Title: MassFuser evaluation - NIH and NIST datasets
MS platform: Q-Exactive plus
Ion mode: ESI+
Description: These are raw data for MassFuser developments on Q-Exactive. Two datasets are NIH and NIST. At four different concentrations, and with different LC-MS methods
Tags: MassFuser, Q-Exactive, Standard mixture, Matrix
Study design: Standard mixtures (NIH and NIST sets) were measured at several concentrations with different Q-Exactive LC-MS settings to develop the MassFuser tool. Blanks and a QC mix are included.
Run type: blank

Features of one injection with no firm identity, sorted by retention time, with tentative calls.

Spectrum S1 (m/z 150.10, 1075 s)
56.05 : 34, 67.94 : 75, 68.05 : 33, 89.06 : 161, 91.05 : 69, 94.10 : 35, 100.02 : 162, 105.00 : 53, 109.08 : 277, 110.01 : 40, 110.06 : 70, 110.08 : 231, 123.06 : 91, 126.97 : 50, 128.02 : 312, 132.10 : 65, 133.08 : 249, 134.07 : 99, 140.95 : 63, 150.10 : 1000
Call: Ion formula C8H12N3+; adduct and structure open. This scan alone may not settle the call.

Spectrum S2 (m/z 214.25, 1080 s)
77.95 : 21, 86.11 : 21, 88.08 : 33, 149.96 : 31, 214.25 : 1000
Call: Tentative composition C14H32N+.

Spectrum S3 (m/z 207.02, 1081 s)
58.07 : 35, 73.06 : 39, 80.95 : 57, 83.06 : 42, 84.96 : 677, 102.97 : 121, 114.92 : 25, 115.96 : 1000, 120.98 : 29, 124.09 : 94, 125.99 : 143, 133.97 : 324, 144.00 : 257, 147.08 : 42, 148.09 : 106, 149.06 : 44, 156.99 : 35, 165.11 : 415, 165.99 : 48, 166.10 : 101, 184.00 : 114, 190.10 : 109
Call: Likely inorganic or metal-containing ion. This scan alone may not settle the call. Estimated probability 0.75.

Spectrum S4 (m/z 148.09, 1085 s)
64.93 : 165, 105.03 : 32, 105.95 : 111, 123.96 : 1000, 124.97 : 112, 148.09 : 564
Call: Tentative composition C8H10N3+. Possibly formed in the source.

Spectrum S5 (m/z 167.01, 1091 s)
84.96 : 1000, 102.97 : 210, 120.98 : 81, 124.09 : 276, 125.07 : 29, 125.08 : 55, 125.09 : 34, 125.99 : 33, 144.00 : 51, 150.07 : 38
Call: Reads as calcium adduct ion (CaC5H7N2O2+). Estimated probability 0.89.

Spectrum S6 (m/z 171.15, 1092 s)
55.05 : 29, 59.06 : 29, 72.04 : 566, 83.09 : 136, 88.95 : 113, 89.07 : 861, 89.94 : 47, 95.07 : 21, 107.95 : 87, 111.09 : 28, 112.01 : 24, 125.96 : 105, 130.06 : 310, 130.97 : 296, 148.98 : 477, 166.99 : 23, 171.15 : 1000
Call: Likely 3-Cyclohexyl-1,1-dimethylurea, CN(C)C(=O)NC1CCCCC1 (C9H18N2O, [M+H]+). Estimated probability 0.74.
Structure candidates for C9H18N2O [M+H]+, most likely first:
3-Cyclohexyl-1,1-dimethylurea, CN(C)C(=O)NC1CCCCC1 (0.74)
other (0.26)

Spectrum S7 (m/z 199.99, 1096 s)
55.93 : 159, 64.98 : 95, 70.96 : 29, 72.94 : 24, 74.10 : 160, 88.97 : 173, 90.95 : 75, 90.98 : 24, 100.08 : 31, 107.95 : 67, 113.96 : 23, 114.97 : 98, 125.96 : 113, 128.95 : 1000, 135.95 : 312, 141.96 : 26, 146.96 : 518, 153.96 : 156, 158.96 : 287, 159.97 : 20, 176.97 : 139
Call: Likely inorganic or metal-containing ion. Estimated probability 0.80.

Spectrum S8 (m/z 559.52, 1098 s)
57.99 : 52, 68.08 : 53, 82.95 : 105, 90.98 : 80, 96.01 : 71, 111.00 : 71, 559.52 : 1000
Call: Ion formula C34H68N2NaO2+; adduct and structure open. This ion alone may not settle the call.
